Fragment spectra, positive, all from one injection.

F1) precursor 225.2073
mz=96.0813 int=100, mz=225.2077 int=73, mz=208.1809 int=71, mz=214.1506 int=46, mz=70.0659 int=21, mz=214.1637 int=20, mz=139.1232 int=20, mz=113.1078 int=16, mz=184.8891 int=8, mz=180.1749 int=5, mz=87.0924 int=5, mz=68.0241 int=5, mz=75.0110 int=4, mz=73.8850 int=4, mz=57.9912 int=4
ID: Mass differences fit NH3 to 208.1809. Likely formula C12H24N4 ([M+H]+, ion C12H25N4+). Estimated probability 0.89. It comes off at 311 s. Collision energy 35.
Ranked candidates for C12H24N4 [M+H]+: CC1CC2NC(C)NC3NC(C)CC(N1)C23 (0.14); 5,12-dimethyl-1,4,8,11-tetrazacyclotetradeca-4,11-diene, CC1=NCCNCCC(C)=NCCNCC1 (0.10); CC1CC2NC(C)CC3NC(C)CC(N1)N32 (0.04); other (0.72)

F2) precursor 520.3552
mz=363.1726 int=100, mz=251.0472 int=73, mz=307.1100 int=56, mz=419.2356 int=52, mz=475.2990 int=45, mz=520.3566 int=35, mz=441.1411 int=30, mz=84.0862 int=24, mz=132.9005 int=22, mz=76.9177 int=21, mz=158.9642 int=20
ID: Mass differences fit C2H7N to 475.2990. Best ion formula, uncertain: C30H51NO4P+. Estimated probability 0.63. It comes off at 311 s. Collision energy 35.
Ranked candidates for C30H47O4P [M+NH4]+: bis(2,4-ditert-butylphenyl) ethyl phosphate, CCOP(=O)(Oc1ccc(C(C)(C)C)cc1C(C)(C)C)Oc1ccc(C(C)(C)C)cc1C(C)(C)C (0.36); other (0.64)

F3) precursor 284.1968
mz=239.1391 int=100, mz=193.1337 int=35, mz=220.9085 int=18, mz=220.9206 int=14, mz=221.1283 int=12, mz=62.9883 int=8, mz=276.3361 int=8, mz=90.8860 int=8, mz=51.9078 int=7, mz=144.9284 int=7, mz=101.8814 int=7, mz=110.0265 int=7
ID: Mass differences fit C2H7N to 239.1391, C3H9NO2 to 193.1337. Best ion formula, uncertain: C14H26N3O3+. A better scan would help confirm this. Estimated probability 0.69. It comes off at 313 s. Collision energy 35.

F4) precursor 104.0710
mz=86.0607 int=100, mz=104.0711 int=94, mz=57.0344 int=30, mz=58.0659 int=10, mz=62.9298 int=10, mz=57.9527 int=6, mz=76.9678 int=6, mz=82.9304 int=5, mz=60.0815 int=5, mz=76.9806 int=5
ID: Mass differences fit H2O to 86.0607. [M+H]+ of C4H9NO2, probably 3-aminoisobutanoic acid, CC(CN)C(=O)O. Estimated probability 0.78. It comes off at 313 s. Collision energy 35.
Ranked candidates for C4H9NO2 [M+H]+: 3-aminoisobutanoic acid, CC(CN)C(=O)O (0.78); other (0.22)

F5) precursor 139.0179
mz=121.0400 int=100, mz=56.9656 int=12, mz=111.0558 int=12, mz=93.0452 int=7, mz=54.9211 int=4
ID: No confident formula. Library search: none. The spectrum may be mixed. It comes off at 314 s. Collision energy 35.

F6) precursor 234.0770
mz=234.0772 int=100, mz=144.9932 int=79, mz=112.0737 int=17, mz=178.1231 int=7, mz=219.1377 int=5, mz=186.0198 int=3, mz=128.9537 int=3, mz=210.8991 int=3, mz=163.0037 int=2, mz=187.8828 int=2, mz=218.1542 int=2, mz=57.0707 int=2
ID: [M+Na]+ of C7H17NO4S; best candidate, uncertain: C[N+](C)(CCO)CCCS(=O)(=O)[O-]. Estimated probability 0.54. It comes off at 315 s. Collision energy 35.
Ranked candidates for C7H17NO4S [M+Na]+: C[N+](C)(CCO)CCCS(=O)(=O)[O-] (0.54); other (0.46)

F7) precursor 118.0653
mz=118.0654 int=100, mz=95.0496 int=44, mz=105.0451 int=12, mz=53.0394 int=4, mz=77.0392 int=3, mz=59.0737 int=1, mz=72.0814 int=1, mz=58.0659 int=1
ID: Best ion formula, uncertain: C8H8N+. It comes off at 317 s. Collision energy 35.

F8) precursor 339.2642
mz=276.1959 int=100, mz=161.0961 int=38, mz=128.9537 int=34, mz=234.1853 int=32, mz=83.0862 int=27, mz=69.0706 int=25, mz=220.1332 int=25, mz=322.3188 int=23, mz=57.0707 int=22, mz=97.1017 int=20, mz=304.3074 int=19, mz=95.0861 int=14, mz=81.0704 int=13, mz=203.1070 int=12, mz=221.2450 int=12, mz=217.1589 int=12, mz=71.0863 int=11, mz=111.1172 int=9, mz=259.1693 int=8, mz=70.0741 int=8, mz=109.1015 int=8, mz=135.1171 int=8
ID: By mass alone: 97.1017 C7H13+, 95.0861 C7H11+, 83.0862 C6H11+, 81.0704 C6H9+, 71.0863 C5H11+. No confident formula. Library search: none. It comes off at 318 s. Collision energy 35.

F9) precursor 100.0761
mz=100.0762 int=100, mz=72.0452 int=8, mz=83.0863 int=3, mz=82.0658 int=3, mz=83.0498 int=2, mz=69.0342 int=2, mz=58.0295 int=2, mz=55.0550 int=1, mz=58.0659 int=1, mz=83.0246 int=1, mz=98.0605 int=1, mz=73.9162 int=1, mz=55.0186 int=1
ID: Mass differences fit NH3 to 83.0498, H2O to 82.0658, C2H4 to 72.0452, CH5N to 69.0342. Likely formula C5H9NO ([M+H]+, ion C5H10NO+). Estimated probability 0.87. It comes off at 319 s. Collision energy 35.
Ranked candidates for C5H9NO [M+H]+: Butyl isocyanate, CCCCN=C=O (0.16); 4-ethylazetidin-2-one, CCC1CC(=O)N1 (0.07); other (0.77)

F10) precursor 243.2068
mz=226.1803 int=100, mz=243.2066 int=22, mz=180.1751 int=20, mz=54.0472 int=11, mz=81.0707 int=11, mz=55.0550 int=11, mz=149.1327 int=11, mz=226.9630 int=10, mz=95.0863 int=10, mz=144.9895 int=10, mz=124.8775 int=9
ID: Mass differences fit NH3 to 226.1803. Best ion formula, uncertain: C13H27N2O2+. Estimated probability 0.74. It comes off at 319 s. Collision energy 35.

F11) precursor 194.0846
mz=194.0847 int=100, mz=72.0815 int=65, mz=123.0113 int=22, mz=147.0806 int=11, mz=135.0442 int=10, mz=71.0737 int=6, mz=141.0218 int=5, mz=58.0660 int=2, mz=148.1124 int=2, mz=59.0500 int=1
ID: Best ion formula, uncertain: C7H16NO3S+. Estimated probability 0.77. It comes off at 320 s. Collision energy 35.

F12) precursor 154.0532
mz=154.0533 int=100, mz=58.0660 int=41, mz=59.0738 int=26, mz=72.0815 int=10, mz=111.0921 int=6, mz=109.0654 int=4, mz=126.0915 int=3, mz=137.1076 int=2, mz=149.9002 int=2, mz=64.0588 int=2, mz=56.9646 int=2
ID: No confident formula. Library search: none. The spectrum may be mixed. It comes off at 321 s. Collision energy 35.

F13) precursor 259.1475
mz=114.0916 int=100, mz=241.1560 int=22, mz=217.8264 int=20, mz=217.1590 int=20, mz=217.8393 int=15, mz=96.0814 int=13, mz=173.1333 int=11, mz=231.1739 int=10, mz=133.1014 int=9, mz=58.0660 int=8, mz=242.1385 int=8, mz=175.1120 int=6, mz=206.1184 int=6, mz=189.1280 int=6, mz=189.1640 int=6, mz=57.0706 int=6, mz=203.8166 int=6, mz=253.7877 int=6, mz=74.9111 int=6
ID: By mass alone: 133.1014 C10H13+, 114.0916 C6H12NO+, 96.0814 C6H10N+. Formula candidates: C12H23N2O2S+ (score 0.26, explains 29%). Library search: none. It comes off at 322 s. Collision energy 35.

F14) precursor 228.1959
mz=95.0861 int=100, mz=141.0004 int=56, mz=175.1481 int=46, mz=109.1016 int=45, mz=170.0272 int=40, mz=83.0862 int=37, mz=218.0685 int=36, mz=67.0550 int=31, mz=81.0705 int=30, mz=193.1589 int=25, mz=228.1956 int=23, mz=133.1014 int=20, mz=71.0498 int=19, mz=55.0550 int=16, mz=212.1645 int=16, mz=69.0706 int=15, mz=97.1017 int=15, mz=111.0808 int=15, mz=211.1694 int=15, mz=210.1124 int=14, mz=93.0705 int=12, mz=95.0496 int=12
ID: Mass differences fit NH3 to 211.1694, H2O + NH3 to 193.1589. Likely formula C13H25NO2 ([M+H]+, ion C13H26NO2+). Estimated probability 0.73. It comes off at 322 s. Collision energy 35.
Ranked candidates for C13H25NO2 [M+H]+: 13-aminotridec-8-enoic acid, NCCCCC=CCCCCCCC(=O)O (0.33); other (0.67)

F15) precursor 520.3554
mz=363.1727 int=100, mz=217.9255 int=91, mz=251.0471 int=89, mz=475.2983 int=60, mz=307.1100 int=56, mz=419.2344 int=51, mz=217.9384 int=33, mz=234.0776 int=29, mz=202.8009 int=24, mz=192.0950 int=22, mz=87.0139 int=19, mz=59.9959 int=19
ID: Mass differences fit C2H7N to 475.2983. Best ion formula, uncertain: C30H51NO4P+. A better scan would help confirm this. Estimated probability 0.86. It comes off at 323 s. Collision energy 35.

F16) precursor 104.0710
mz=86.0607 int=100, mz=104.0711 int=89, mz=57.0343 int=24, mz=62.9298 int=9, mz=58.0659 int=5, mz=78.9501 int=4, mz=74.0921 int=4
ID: Mass differences fit H2O to 86.0607. [M+H]+ of C4H9NO2, probably 3-aminoisobutanoic acid, CC(CN)C(=O)O. Estimated probability 0.80. It comes off at 324 s. Collision energy 35.
Ranked candidates for C4H9NO2 [M+H]+: 3-aminoisobutanoic acid, CC(CN)C(=O)O (0.80); other (0.20)

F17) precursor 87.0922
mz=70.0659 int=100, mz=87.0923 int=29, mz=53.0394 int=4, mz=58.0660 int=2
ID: Mass differences fit NH3 to 70.0659. Likely formula C4H10N2 ([M+H]+, ion C4H11N2+). Estimated probability 0.85. It comes off at 325 s. Collision energy 35.
Ranked candidates for C4H10N2 [M+H]+: 2-methylprop-1-ene-1,1-diamine, CC(C)=C(N)N (0.11); 1-imino-2-methylpropan-2-amine, CC(C)(N)C=N (0.04); but-3-ene-1,1-diamine, C=CCC(N)N (0.04); 2-(methylideneamino)propan-2-amine, C=NC(C)(C)N (0.04); pyrrolidin-3-amine, NC1CCNC1 (0.03); other (0.74)

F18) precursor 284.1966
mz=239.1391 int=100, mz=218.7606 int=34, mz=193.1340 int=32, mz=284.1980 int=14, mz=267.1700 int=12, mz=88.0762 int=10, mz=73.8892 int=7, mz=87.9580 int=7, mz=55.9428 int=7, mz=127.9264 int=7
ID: Mass differences fit NH3 to 267.1700, C2H7N to 239.1391, C3H9NO2 to 193.1340. Best ion formula, uncertain: C14H26N3O3+. Estimated probability 0.86. It comes off at 325 s. Collision energy 35.

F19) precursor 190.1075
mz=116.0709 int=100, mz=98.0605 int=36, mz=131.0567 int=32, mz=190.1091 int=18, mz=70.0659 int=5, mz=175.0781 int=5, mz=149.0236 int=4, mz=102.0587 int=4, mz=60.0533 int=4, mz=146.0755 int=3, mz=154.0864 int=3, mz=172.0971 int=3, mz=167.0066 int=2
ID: By mass alone: 116.0709 C5H10NO2+, 98.0605 C5H8NO+. No confident formula. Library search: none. It comes off at 326 s. Collision energy 35.

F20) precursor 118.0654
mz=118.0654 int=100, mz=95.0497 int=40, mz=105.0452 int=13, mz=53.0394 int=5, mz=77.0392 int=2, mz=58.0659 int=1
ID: Best ion formula, uncertain: C8H8N+. It comes off at 329 s. Collision energy 35.

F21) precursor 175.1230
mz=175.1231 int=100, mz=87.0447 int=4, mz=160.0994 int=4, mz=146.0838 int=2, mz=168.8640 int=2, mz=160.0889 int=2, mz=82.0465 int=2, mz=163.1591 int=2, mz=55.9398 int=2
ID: Ion formula C11H15N2+; adduct and structure open. A better scan would help confirm this. It comes off at 330 s. Collision energy 35.

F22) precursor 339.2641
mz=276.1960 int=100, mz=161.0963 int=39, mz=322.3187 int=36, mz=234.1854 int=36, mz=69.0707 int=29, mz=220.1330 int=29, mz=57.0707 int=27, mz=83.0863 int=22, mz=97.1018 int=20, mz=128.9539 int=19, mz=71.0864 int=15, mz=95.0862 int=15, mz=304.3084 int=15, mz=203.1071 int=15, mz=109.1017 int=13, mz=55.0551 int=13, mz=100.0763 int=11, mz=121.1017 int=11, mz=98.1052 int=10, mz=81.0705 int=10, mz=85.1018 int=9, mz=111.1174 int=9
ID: By mass alone: 161.0963 C11H13O+, 109.1017 C8H13+, 97.1018 C7H13+, 95.0862 C7H11+, 83.0863 C6H11+. No confident formula. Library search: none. It comes off at 330 s. Collision energy 35.

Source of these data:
MS platform: Q Exactive
Material: marine particulate matter on filter
Dose: 90 nM
Setting: Puget Sound seawater, 8 m depth, summer
Method: HILIC positive mode DDA
Latitude and longitude as deposited: 48.15 N, 123.01 W
Time: 6 hours
Treatment: 13C7,15N-labelled homarine
Title: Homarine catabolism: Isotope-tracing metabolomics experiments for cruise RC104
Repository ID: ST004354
